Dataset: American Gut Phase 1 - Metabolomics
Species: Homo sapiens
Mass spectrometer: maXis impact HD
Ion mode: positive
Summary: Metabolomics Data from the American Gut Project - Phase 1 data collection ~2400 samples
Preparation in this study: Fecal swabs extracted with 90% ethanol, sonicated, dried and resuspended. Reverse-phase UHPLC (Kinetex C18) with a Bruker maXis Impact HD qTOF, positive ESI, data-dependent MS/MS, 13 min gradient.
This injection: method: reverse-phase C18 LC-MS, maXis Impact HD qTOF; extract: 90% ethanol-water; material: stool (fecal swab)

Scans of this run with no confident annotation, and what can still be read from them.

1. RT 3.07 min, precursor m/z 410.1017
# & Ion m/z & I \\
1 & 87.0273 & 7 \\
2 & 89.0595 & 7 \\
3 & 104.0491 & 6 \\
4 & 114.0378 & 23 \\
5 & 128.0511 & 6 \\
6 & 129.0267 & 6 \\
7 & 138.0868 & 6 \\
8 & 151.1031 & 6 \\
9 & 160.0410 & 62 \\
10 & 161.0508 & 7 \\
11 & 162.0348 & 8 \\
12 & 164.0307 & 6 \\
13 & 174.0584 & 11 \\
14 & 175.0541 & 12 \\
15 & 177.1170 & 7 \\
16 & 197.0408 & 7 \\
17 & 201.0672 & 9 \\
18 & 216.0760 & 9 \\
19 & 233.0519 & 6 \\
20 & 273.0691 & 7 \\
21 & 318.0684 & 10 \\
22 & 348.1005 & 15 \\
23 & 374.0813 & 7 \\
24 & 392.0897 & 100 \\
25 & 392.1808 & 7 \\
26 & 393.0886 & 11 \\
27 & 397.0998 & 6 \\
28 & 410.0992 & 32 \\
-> Mass differences fit H2O to 392.0897. By mass alone: 104.0491 C7H6N+, 89.0595 C4H9O2+. Formula: undetermined. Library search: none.

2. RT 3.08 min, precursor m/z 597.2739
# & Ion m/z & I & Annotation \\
1 & 81.0035 & 1 &  \\
2 & 103.0713 & 1 &  \\
3 & 177.1140 & 1 &  \\
4 & 207.0539 & 1 & C13H7N2O+ \\
5 & 213.1232 & 1 & C10H17N2O3+ \\
6 & 216.0283 & 1 & C11H6NO4+ \\
7 & 239.1715 & 1 &  \\
8 & 267.0923 & 1 & C19H11N2+ \\
9 & 315.9557 & 1 &  \\
10 & 355.0517 & 1 &  \\
11 & 378.0891 & 1 &  \\
12 & 433.2100 & 1 & C26H29N2O4+ \\
13 & 444.0374 & 1 &  \\
14 & 481.2568 & 4 &  \\
15 & 483.2689 & 1 & C36H35O+ \\
16 & 496.5036 & 1 &  \\
17 & 515.3292 & 1 &  \\
18 & 521.1177 & 1 &  \\
19 & 539.2685 & 12 & C37H35N2O2+ (loss of C2H2O2) \\
20 & 540.2709 & 2 &  \\
21 & 544.1157 & 1 &  \\
22 & 577.2934 & 1 &  \\
23 & 578.3063 & 1 &  \\
24 & 581.2331 & 1 &  \\
25 & 594.3177 & 1 &  \\
26 & 594.5019 & 1 &  \\
27 & 595.3174 & 1 &  \\
28 & 597.2734 & 100 & C39H37N2O4+ (precursor) \\
-> Tentative composition C39H37N2O4+.
Chance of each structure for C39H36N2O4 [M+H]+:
  14% CCOc1cc(C=Cc2cc[n+](CC(=O)[O-])cc2)c(OCC)cc1C=Cc1ccc(N(c2ccccc2)c2ccccc2)cc1
  86% something else

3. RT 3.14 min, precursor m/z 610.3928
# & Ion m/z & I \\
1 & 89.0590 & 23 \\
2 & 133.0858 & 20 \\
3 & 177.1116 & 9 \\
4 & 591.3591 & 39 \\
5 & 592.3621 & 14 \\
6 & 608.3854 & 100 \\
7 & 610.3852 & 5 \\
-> By mass alone: 133.0858 C6H13O3+, 89.0590 C4H9O2+. Formula: undetermined. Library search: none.

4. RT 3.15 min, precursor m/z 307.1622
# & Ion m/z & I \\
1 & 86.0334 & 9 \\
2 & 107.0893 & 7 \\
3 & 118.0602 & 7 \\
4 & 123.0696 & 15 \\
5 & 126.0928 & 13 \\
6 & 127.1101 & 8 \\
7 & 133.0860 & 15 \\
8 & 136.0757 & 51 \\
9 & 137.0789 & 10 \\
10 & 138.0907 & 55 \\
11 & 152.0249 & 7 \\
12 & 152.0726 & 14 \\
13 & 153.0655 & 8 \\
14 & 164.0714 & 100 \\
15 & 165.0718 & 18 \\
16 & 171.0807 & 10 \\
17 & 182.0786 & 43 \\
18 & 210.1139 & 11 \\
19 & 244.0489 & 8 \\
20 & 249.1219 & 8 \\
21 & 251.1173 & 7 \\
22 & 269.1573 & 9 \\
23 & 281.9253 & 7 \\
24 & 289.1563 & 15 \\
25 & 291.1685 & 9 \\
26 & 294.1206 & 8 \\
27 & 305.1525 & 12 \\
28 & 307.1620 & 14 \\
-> By mass alone: 153.0655 C7H9N2O2+, 136.0757 C8H10NO+, 133.0860 C6H13O3+. Formula: undetermined. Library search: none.

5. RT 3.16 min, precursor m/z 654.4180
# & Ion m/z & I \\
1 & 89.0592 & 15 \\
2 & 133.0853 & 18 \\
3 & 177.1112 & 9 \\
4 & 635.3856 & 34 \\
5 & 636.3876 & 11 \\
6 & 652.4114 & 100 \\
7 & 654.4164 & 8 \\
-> Likely HO-PEG14-OH, OCCOCCOCCOCCOCCOCCOCCOCCOCCOCCOCCOCCOCCOCCO (C28H58O15, [M+NH4]+). What was isolated is the M+2 isotope of that ion.

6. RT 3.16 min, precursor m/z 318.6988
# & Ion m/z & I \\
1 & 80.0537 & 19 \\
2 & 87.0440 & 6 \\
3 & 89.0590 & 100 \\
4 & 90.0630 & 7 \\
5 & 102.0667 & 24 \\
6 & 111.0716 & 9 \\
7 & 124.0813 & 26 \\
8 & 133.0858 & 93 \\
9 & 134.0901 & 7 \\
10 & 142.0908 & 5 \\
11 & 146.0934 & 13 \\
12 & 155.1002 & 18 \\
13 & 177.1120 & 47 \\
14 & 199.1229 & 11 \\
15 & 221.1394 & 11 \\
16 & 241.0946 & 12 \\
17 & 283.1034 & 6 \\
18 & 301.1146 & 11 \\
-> By mass alone: 89.0590 C4H9O2+, 87.0440 C4H7O2+. Formula: undetermined. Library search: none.

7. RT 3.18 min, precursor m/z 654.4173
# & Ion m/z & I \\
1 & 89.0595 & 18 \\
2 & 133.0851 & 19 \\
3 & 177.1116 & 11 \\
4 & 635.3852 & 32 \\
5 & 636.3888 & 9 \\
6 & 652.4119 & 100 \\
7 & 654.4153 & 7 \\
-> Likely HO-PEG14-OH, OCCOCCOCCOCCOCCOCCOCCOCCOCCOCCOCCOCCOCCOCCO (C28H58O15, [M+NH4]+). What was isolated is the M+2 isotope of that ion.

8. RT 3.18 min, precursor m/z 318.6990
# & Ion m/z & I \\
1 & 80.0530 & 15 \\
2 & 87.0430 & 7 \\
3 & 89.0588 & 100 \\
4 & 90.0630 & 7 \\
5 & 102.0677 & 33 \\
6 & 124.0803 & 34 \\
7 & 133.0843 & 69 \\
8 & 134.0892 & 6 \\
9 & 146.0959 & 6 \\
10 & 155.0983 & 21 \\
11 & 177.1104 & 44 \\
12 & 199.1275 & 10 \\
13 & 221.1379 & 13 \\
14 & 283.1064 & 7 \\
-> By mass alone: 89.0588 C4H9O2+. Formula: undetermined. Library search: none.

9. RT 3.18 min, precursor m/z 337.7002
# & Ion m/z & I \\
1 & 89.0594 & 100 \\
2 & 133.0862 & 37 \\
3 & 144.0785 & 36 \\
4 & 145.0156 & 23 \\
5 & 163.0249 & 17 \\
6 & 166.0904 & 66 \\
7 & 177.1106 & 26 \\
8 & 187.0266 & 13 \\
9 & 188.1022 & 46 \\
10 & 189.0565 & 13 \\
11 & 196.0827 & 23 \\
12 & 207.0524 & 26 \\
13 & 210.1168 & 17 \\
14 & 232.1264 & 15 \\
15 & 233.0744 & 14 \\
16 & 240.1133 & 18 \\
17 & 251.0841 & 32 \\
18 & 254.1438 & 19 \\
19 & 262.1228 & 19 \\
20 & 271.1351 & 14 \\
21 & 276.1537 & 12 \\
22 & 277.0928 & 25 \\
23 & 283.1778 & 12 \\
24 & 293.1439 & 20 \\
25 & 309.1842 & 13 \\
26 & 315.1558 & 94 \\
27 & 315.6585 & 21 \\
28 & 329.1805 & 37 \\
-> By mass alone: 133.0862 C6H13O3+, 89.0594 C4H9O2+. Formula: undetermined. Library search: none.

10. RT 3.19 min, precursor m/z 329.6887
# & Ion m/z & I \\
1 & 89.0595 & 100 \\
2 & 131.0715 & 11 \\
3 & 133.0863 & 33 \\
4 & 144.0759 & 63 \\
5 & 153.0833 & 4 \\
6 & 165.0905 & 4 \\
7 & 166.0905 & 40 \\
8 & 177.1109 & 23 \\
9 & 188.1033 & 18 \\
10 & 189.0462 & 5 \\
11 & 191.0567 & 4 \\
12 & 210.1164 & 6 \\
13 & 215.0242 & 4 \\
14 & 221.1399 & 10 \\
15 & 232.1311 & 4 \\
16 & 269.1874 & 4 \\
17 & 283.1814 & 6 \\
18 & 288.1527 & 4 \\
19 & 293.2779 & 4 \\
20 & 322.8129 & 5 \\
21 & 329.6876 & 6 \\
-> By mass alone: 89.0595 C4H9O2+. Formula: undetermined. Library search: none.

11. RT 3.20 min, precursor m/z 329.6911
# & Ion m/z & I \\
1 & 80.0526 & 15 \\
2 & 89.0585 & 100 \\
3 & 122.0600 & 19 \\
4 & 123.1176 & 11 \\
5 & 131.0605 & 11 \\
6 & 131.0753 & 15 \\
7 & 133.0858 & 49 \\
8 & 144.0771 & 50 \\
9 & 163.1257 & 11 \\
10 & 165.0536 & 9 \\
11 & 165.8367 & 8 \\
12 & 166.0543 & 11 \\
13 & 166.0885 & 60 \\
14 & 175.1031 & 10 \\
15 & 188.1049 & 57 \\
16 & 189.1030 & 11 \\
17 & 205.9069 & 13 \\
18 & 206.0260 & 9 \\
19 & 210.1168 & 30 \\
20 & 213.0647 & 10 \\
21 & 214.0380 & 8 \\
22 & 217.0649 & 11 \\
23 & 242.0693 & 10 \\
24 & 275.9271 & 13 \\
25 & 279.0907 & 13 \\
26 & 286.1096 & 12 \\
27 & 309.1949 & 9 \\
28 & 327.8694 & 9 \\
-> By mass alone: 122.0600 C7H8NO+. Formula: undetermined. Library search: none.

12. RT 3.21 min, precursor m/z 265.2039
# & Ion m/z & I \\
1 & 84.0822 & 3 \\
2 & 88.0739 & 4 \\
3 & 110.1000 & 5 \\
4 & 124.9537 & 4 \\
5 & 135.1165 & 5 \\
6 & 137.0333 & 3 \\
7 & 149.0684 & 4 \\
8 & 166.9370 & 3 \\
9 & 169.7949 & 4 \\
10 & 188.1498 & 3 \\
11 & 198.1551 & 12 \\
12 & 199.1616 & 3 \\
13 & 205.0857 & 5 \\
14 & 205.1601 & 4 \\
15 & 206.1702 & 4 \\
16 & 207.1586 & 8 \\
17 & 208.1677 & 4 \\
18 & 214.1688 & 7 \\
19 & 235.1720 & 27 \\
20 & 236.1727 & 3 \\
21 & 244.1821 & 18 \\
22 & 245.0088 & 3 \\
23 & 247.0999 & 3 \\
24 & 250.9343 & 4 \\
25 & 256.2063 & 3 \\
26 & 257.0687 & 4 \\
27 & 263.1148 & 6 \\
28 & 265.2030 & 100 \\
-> Formula: undetermined. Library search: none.

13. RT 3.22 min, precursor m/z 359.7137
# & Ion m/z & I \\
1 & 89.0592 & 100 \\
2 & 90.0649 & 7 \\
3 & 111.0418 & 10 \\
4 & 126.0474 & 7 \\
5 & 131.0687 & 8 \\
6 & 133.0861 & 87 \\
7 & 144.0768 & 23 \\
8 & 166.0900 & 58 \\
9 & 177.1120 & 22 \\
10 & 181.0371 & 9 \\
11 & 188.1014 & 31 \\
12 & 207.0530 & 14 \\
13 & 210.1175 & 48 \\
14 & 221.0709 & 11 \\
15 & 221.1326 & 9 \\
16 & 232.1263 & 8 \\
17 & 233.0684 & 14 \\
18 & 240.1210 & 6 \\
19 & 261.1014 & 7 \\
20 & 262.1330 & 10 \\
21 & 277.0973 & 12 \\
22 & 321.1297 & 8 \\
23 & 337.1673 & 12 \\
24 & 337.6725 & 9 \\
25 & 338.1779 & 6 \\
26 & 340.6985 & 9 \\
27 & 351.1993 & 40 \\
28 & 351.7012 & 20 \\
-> By mass alone: 133.0861 C6H13O3+, 89.0592 C4H9O2+. Formula: undetermined. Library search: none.

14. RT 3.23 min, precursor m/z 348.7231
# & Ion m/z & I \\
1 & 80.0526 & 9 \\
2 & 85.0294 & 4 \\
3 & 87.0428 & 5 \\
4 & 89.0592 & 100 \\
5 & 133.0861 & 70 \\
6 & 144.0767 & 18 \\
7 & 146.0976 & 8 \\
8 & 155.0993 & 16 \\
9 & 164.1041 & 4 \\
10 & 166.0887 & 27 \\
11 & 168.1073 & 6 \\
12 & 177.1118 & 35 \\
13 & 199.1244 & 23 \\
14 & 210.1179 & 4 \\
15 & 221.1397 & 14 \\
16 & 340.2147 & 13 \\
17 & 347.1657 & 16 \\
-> By mass alone: 133.0861 C6H13O3+, 89.0592 C4H9O2+. Formula: undetermined. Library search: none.

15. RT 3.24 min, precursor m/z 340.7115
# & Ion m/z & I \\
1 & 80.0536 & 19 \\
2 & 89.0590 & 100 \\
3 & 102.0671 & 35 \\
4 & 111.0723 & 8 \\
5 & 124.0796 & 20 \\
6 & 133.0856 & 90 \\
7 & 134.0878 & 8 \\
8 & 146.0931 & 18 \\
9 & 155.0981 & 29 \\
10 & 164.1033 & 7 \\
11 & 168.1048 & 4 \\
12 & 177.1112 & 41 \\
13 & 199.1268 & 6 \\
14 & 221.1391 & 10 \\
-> By mass alone: 133.0856 C6H13O3+, 89.0590 C4H9O2+. Formula: undetermined. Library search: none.
